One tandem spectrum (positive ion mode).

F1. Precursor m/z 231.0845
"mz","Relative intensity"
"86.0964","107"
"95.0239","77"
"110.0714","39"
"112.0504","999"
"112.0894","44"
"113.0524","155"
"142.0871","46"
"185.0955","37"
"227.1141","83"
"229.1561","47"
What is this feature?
Small ions: 112.0504 C4H6N3O+, 95.0239 C4H3N2O+. No confident formula. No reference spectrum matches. It comes off at 0.3 min.

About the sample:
Organism or sample type: Homo sapiens
MS platform: maXis
Material: blood plasma
Clinical group: HIV+, Current MDD
Mdd onset: After HIV
Project: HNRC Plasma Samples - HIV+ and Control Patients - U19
